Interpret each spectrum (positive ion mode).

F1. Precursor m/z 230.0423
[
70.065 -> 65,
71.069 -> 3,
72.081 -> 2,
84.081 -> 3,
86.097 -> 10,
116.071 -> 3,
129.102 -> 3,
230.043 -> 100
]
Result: Probably not a sample metabolite as such: iron adduct ion, FeC9H18OS+. A better scan would help confirm this. RT 93 s.

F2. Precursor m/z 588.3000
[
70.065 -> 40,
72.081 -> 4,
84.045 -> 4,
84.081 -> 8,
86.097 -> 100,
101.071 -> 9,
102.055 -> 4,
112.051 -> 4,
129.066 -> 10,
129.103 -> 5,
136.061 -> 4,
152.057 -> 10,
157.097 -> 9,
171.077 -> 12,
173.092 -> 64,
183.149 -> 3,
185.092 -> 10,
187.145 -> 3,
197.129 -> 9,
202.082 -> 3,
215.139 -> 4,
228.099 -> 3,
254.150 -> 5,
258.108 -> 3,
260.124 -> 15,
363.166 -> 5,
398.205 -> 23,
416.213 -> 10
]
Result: Small ions: 173.092 C7H13N2O3+, 171.077 C7H11N2O3+, 157.097 C7H13N2O2+, 129.066 C5H9N2O2+, 101.071 C4H9N2O+, 86.097 C5H12N+, 84.081 C5H10N+, 70.065 C4H8N+. No confident formula. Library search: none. RT 83 s.

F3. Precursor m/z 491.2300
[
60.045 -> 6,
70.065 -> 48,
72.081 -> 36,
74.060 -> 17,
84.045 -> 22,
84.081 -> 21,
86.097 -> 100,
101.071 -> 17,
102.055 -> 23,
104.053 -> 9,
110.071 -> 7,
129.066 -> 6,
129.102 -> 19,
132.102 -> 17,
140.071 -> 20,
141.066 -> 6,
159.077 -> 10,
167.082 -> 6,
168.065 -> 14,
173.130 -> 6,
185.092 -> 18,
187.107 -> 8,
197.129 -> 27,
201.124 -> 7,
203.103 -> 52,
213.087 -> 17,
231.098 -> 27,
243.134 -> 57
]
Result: Small ions: 167.082 C8H11N2O2+, 159.077 C6H11N2O3+, 141.066 C6H9N2O2+, 140.071 C7H10NO2+, 132.102 C6H14NO2+, 129.066 C5H9N2O2+, 110.071 C5H8N3+, 102.055 C4H8NO2+, 101.071 C4H9N2O+, 86.097 C5H12N+, 84.081 C5H10N+, 84.045 C4H6NO+, 74.060 C3H8NO+, 72.081 C4H10N+, 70.065 C4H8N+, 60.045 C2H6NO+. No confident formula. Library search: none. RT 89 s.

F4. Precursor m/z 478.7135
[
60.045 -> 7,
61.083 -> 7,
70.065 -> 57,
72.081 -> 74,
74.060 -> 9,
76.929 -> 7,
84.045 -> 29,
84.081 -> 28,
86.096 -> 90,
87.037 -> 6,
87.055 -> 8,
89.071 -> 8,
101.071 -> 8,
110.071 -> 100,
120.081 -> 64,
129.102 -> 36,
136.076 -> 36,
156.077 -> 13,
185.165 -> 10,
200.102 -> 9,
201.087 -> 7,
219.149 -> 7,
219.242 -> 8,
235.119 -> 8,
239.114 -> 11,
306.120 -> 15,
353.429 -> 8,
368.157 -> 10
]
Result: Small ions: 136.076 C8H10NO+, 120.081 C8H10N+, 110.071 C5H8N3+, 101.071 C4H9N2O+, 89.071 C3H9N2O+, 87.055 C3H7N2O+, 86.096 C5H12N+, 84.081 C5H10N+, 84.045 C4H6NO+, 74.060 C3H8NO+, 72.081 C4H10N+, 70.065 C4H8N+, 60.045 C2H6NO+. No confident formula. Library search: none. RT 86 s.

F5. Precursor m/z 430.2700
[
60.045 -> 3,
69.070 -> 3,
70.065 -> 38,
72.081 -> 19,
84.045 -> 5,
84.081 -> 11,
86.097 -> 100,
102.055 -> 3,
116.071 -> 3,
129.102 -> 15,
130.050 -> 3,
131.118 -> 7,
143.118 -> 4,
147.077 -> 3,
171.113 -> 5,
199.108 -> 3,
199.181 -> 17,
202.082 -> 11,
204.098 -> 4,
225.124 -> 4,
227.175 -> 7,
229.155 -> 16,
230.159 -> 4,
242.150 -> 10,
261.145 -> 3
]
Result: Tentative formulas, best first: C24H36N3O4+, score 0.66. The first would be C24H35N3O4 as [M+H]+. If C24H36N3O4+: main product ions: 242.150 C11H20N3O3+, 229.155 C11H21N2O3+, 227.175 C12H23N2O2+, 225.124 C11H17N2O3+, 204.098 C7H14N3O4+, 202.082 C7H12N3O4+, 199.181 C11H23N2O+, 171.113 C8H15N2O2+, 143.118 C7H15N2O+, 131.118 C6H15N2O+, 86.097 C5H12N+, 84.081 C5H10N+, 84.045 C4H6NO+, 72.081 C4H10N+, 70.065 C4H8N+. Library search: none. RT 98 s.

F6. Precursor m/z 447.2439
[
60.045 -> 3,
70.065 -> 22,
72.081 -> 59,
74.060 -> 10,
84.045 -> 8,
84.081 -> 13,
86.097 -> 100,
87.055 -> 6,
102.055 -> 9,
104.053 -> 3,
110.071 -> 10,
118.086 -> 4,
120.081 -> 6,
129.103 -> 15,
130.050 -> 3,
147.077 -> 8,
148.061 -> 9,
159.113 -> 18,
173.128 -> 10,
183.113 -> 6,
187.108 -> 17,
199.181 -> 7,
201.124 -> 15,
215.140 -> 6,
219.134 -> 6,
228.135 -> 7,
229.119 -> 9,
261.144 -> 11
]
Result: C19H35N4O8+; most likely C19H34N4O8 as [M+H]+. No structure assigned. RT 97 s.
Peak assignments: 261.144: C11H21N2O5+; 229.119: C10H17N2O4+; 228.135: C10H18N3O3+; 219.134: C9H19N2O4+; 215.140: C10H19N2O3+; 201.124: C9H17N2O3+; 199.181: C11H23N2O+; 187.108: C8H15N2O3+; 183.113: C9H15N2O2+; 173.128: C8H17N2O2+; 159.113: C7H15N2O2+; 148.061: C5H10NO4+; 147.077: C5H11N2O3+; 120.081: C8H10N+; 110.071: C5H8N3+; 102.055: C4H8NO2+; 87.055: C3H7N2O+; 86.097: C5H12N+; 84.081: C5H10N+; 84.045: C4H6NO+; 74.060: C3H8NO+; 72.081: C4H10N+; 70.065: C4H8N+

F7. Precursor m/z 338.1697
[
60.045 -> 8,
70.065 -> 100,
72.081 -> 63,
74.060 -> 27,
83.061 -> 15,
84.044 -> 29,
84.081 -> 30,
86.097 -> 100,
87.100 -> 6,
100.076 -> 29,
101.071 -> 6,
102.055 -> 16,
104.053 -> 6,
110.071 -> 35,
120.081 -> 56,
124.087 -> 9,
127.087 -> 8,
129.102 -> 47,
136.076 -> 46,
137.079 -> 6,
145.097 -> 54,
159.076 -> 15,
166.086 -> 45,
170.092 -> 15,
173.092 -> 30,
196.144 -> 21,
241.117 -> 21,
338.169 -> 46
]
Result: [M+H]+ of C16H23N3O5; a weak lead is Ala-Thr-Phe, CC(N)C(=O)NC(C(=O)NC(Cc1ccccc1)C(=O)O)C(C)O or something close to it. RT 82 s.
Ranked candidates for C16H23N3O5 [M+H]+: Ala-Thr-Phe, CC(N)C(=O)NC(C(=O)NC(Cc1ccccc1)C(=O)O)C(C)O 0.11; Thr-Ala-Phe, CC(NC(=O)C(N)C(C)O)C(=O)NC(Cc1ccccc1)C(=O)O 0.04; other 0.85
Peak assignments: 338.169: C16H24N3O5+ precursor; 196.144: C10H18N3O+; 173.092: C7H13N2O3+; 170.092: C7H12N3O2+; 166.086: C9H12NO2+; 159.076: C6H11N2O3+; 145.097: C6H13N2O2+; 136.076: C8H10NO+; 127.087: C6H11N2O+; 124.087: C6H10N3+; 120.081: C8H10N+; 110.071: C5H8N3+; 102.055: C4H8NO2+; 101.071: C4H9N2O+; 100.076: C5H10NO+; 86.097: C5H12N+; 84.081: C5H10N+; 84.044: C4H6NO+; 83.061: C4H7N2+; 74.060: C3H8NO+; 72.081: C4H10N+; 70.065: C4H8N+; 60.045: C2H6NO+

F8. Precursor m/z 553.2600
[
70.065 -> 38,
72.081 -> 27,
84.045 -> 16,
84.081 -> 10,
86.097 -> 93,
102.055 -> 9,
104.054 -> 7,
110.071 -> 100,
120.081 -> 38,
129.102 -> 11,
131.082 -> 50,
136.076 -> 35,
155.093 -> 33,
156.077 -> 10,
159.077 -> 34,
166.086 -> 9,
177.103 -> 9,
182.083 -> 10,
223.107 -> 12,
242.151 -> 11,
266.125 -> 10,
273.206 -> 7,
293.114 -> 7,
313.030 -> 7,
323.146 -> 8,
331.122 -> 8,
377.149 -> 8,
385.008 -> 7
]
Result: Small ions: 159.077 C6H11N2O3+, 156.077 C6H10N3O2+, 155.093 C6H11N4O+, 136.076 C8H10NO+, 131.082 C5H11N2O2+, 120.081 C8H10N+, 110.071 C5H8N3+, 102.055 C4H8NO2+, 86.097 C5H12N+, 84.081 C5H10N+, 84.045 C4H6NO+, 72.081 C4H10N+, 70.065 C4H8N+. No confident formula. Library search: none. RT 99 s.

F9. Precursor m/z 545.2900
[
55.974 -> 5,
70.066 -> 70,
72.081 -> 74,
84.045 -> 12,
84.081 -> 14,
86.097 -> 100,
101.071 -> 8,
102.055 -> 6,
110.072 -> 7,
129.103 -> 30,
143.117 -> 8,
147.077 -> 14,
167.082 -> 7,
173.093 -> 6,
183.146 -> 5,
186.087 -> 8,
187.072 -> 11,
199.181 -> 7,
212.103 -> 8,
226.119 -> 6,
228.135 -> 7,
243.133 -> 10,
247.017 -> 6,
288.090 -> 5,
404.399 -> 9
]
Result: Small ions: 173.093 C7H13N2O3+, 167.082 C8H11N2O2+, 147.077 C5H11N2O3+, 102.055 C4H8NO2+, 101.071 C4H9N2O+, 86.097 C5H12N+, 84.081 C5H10N+, 84.045 C4H6NO+, 72.081 C4H10N+, 70.066 C4H8N+. No confident formula. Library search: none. RT 90 s.

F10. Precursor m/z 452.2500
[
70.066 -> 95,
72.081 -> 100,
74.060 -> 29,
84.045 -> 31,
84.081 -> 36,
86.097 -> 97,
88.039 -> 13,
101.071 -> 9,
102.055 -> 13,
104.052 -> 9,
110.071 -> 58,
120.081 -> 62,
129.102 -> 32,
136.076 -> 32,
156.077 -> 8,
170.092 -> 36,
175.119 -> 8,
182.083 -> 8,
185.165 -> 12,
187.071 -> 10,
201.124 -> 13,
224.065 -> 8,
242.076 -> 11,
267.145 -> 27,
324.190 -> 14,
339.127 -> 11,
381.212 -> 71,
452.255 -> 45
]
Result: Small ions: 170.092 C7H12N3O2+, 136.076 C8H10NO+, 120.081 C8H10N+, 110.071 C5H8N3+, 102.055 C4H8NO2+, 101.071 C4H9N2O+, 88.039 C3H6NO2+, 86.097 C5H12N+, 84.081 C5H10N+, 84.045 C4H6NO+, 74.060 C3H8NO+, 72.081 C4H10N+, 70.066 C4H8N+. Tentative formulas, best first: C21H34N5O6+, score 0.32. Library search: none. RT 87 s.

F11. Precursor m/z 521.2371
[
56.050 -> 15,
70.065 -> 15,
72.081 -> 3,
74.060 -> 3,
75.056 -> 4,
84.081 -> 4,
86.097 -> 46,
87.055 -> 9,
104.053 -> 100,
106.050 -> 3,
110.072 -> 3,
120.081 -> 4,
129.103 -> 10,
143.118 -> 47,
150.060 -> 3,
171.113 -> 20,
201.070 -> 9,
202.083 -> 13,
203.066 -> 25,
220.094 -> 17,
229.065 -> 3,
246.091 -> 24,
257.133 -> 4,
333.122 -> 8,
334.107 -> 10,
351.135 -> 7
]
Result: C20H37N6O8S+; most likely C20H36N6O8S as [M+H]+. No structure assigned. RT 94 s.
Peak assignments: 334.107: C12H20N3O6S+; 333.122: C12H21N4O5S+; 220.094: C7H14N3O5+; 203.066: C7H11N2O5+; 202.083: C7H12N3O4+; 171.113: C8H15N2O2+; 143.118: C7H15N2O+; 120.081: C8H10N+; 104.053: C4H10NS+; 87.055: C3H7N2O+; 86.097: C5H12N+; 70.065: C4H8N+; 56.050: C3H6N+

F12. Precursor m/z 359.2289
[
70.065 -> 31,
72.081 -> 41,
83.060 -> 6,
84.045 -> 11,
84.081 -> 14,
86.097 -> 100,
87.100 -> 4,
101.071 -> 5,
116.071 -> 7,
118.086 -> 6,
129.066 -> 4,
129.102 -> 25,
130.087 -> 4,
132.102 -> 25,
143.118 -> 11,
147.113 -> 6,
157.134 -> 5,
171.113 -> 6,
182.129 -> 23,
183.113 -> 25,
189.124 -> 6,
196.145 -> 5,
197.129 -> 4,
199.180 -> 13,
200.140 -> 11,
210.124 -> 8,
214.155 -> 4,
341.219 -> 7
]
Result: [M+H]+ of C16H30N4O5; a weak lead is Gln-Val-Leu, CC(C)CC(NC(=O)C(NC(=O)C(N)CCC(N)=O)C(C)C)C(=O)O or something close to it. RT 98 s.
Ranked candidates for C16H30N4O5 [M+H]+: Gln-Val-Leu, CC(C)CC(NC(=O)C(NC(=O)C(N)CCC(N)=O)C(C)C)C(=O)O 0.18; Gln-Val-Ile, CCC(C)C(NC(=O)C(NC(=O)C(N)CCC(N)=O)C(C)C)C(=O)O 0.10; Gln-Leu-Val, CC(C)CC(NC(=O)C(N)CCC(N)=O)C(=O)NC(C(=O)O)C(C)C 0.05; other 0.67
Peak assignments: 341.219: C16H29N4O4+ loss of H2O; 214.155: C10H20N3O2+; 210.124: C10H16N3O2+; 200.140: C9H18N3O2+; 199.180: C11H23N2O+; 197.129: C10H17N2O2+; 196.145: C10H18N3O+; 189.124: C8H17N2O3+; 183.113: C9H15N2O2+; 182.129: C9H16N3O+; 171.113: C8H15N2O2+; 157.134: C8H17N2O+; 147.113: C6H15N2O2+; 143.118: C7H15N2O+; 132.102: C6H14NO2+; 130.087: C6H12NO2+; 129.066: C5H9N2O2+; 118.086: C5H12NO2+; 116.071: C5H10NO2+; 101.071: C4H9N2O+; 86.097: C5H12N+; 84.081: C5H10N+; 84.045: C4H6NO+; 83.060: C4H7N2+; 72.081: C4H10N+; 70.065: C4H8N+

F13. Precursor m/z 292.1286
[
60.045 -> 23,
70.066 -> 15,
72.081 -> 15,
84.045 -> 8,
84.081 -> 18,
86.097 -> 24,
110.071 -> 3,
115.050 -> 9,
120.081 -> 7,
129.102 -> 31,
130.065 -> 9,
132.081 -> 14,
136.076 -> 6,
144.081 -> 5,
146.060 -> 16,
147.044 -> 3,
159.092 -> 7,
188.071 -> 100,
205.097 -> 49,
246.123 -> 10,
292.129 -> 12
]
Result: [M+H]+ of C14H17N3O4; probably NC(CO)C(=O)NC(Cc1c[nH]c2ccccc12)C(=O)O or a near isomer. Likely class: Carboxylic acids and derivatives. RT 85 s.
Ranked candidates for C14H17N3O4 [M+H]+: NC(CO)C(=O)NC(Cc1c[nH]c2ccccc12)C(=O)O 0.73; other 0.27
Peak assignments: 292.129: C14H18N3O4+ precursor; 246.123: C13H16N3O2+ loss of CH2O2; 205.097: C11H13N2O2+ loss of C3H5NO2; 188.071: C11H10NO2+; 159.092: C10H11N2+; 146.060: C9H8NO+; 144.081: C10H10N+; 136.076: C8H10NO+; 132.081: C9H10N+; 130.065: C9H8N+; 120.081: C8H10N+; 115.050: C4H7N2O2+; 86.097: C5H12N+; 84.081: C5H10N+; 84.045: C4H6NO+; 72.081: C4H10N+; 70.066: C4H8N+; 60.045: C2H6NO+

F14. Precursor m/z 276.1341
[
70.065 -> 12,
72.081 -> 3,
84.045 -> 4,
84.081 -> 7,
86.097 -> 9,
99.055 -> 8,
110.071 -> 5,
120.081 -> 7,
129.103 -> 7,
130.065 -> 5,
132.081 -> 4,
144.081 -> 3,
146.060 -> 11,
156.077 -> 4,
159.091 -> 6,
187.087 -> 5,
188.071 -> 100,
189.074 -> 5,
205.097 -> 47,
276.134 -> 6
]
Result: [M+H]+ of C14H17N3O3; probably Alanyl-tryptophan, CC(N)C(=O)NC(Cc1c[nH]c2ccccc12)C(=O)O or a near isomer. Likely class: Carboxylic acids and derivatives. RT 88 s.
Ranked candidates for C14H17N3O3 [M+H]+: Alanyl-tryptophan, CC(N)C(=O)NC(Cc1c[nH]c2ccccc12)C(=O)O 0.72; other 0.28
Peak assignments: 276.134: C14H18N3O3+ precursor; 205.097: C11H13N2O2+ loss of C3H5NO; 188.071: C11H10NO2+ loss of C3H8N2O; 187.087: C11H11N2O+ loss of C3H7NO2; 159.091: C10H11N2+; 156.077: C6H10N3O2+; 146.060: C9H8NO+; 132.081: C9H10N+; 130.065: C9H8N+; 120.081: C8H10N+; 110.071: C5H8N3+; 99.055: C4H7N2O+; 86.097: C5H12N+; 84.081: C5H10N+; 84.045: C4H6NO+; 70.065: C4H8N+

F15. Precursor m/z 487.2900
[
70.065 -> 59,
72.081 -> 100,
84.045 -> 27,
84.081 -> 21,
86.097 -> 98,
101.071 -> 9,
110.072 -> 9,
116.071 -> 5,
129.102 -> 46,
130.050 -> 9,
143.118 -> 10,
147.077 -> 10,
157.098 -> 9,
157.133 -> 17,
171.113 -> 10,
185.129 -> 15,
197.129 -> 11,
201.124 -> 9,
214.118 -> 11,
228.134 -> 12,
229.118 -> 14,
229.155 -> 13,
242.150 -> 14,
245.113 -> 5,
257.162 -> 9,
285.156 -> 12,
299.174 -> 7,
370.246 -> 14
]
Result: Small ions: 171.113 C8H15N2O2+, 157.133 C8H17N2O+, 157.098 C7H13N2O2+, 147.077 C5H11N2O3+, 143.118 C7H15N2O+, 130.050 C5H8NO3+, 116.071 C5H10NO2+, 101.071 C4H9N2O+, 86.097 C5H12N+, 84.081 C5H10N+, 84.045 C4H6NO+, 72.081 C4H10N+, 70.065 C4H8N+. No confident formula. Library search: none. RT 86 s.

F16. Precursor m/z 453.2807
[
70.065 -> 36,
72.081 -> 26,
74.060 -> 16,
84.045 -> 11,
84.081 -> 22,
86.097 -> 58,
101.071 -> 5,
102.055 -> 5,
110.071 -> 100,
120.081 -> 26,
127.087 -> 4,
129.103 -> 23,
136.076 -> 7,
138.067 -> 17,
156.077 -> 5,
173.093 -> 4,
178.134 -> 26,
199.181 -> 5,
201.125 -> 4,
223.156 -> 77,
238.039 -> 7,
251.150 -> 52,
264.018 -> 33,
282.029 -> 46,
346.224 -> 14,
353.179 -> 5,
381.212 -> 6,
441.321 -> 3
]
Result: Small ions: 156.077 C6H10N3O2+, 138.067 C6H8N3O+, 136.076 C8H10NO+, 120.081 C8H10N+, 110.071 C5H8N3+, 102.055 C4H8NO2+, 86.097 C5H12N+, 84.081 C5H10N+, 84.045 C4H6NO+, 74.060 C3H8NO+, 72.081 C4H10N+, 70.065 C4H8N+. No confident formula. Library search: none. RT 98 s.

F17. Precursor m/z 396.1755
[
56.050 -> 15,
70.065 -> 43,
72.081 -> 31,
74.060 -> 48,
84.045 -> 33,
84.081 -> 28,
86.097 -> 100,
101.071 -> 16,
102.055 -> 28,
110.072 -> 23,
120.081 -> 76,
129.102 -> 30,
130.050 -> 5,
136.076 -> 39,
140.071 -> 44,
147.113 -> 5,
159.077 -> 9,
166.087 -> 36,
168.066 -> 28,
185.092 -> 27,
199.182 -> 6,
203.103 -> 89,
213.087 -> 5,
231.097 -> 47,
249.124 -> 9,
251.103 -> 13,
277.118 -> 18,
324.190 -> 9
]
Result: [M+H]+ of C18H25N3O7; a weak lead is Thr-Glu-Phe, CC(O)C(N)C(=O)NC(CCC(=O)O)C(=O)NC(Cc1ccccc1)C(=O)O or something close to it. RT 93 s.
Ranked candidates for C18H25N3O7 [M+H]+: Thr-Glu-Phe, CC(O)C(N)C(=O)NC(CCC(=O)O)C(=O)NC(Cc1ccccc1)C(=O)O 0.53; Glu-Thr-Phe, CC(O)C(NC(=O)C(N)CCC(=O)O)C(=O)NC(Cc1ccccc1)C(=O)O 0.06; other 0.41
Peak assignments: 277.118: C14H17N2O4+; 251.103: C12H15N2O4+; 249.124: C13H17N2O3+; 213.087: C9H13N2O4+; 203.103: C8H15N2O4+; 185.092: C8H13N2O3+; 168.066: C8H10NO3+; 166.087: C9H12NO2+; 159.077: C6H11N2O3+; 147.113: C6H15N2O2+; 140.071: C7H10NO2+; 136.076: C8H10NO+; 130.050: C5H8NO3+; 120.081: C8H10N+; 110.072: C5H8N3+; 102.055: C4H8NO2+; 101.071: C4H9N2O+; 86.097: C5H12N+; 84.081: C5H10N+; 84.045: C4H6NO+; 74.060: C3H8NO+; 72.081: C4H10N+; 70.065: C4H8N+; 56.050: C3H6N+

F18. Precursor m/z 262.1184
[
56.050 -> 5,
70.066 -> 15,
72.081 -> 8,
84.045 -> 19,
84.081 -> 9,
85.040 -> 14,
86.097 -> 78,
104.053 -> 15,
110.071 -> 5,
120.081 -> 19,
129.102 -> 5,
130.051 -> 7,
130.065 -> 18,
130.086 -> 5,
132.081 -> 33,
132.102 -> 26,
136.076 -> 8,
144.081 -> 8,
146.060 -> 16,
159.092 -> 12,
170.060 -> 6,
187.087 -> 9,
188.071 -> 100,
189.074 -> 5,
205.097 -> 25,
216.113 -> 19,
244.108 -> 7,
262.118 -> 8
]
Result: [M+H]+ of C13H15N3O3; probably Glycyl-tryptophan, NCC(=O)NC(Cc1c[nH]c2ccccc12)C(=O)O or a near isomer. Likely class: Carboxylic acids and derivatives. RT 85 s.
Ranked candidates for C13H15N3O3 [M+H]+: Glycyl-tryptophan, NCC(=O)NC(Cc1c[nH]c2ccccc12)C(=O)O 0.74; other 0.26
Peak assignments: 262.118: C13H16N3O3+ precursor; 244.108: C13H14N3O2+ loss of H2O; 216.113: C12H14N3O+ loss of CH2O2; 205.097: C11H13N2O2+ loss of C2H3NO; 188.071: C11H10NO2+ loss of C2H6N2O; 187.087: C11H11N2O+ loss of C2H5NO2; 170.060: C11H8NO+ loss of C2H8N2O2; 159.092: C10H11N2+; 146.060: C9H8NO+; 144.081: C10H10N+; 136.076: C8H10NO+; 132.081: C9H10N+; 130.086: C6H12NO2+; 130.065: C9H8N+; 130.051: C5H8NO3+; 120.081: C8H10N+; 110.071: C5H8N3+; 86.097: C5H12N+; 85.040: C3H5N2O+; 84.081: C5H10N+; 84.045: C4H6NO+; 72.081: C4H10N+; 70.066: C4H8N+; 56.050: C3H6N+

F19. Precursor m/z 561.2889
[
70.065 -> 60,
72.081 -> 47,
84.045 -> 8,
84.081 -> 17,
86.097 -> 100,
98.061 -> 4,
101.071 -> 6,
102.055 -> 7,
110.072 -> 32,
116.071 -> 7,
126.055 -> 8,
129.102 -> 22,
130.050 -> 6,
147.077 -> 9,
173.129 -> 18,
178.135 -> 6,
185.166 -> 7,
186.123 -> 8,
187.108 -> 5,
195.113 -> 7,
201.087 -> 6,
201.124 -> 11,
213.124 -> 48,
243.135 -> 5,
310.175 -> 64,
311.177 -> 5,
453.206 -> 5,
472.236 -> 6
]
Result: Small ions: 173.129 C8H17N2O2+, 147.077 C5H11N2O3+, 130.050 C5H8NO3+, 126.055 C6H8NO2+, 116.071 C5H10NO2+, 102.055 C4H8NO2+, 101.071 C4H9N2O+, 86.097 C5H12N+, 84.081 C5H10N+, 84.045 C4H6NO+, 72.081 C4H10N+, 70.065 C4H8N+. No confident formula. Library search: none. RT 86 s.

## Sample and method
Sample origin: Mus musculus
Acquired on: Q Exactive
Material: jejunum
Method: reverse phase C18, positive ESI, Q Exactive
Extract: methanol-water (1:1)
Data set: ABX 3D Mouse Plates 1-16
Tags: 3DMouse
MassIVE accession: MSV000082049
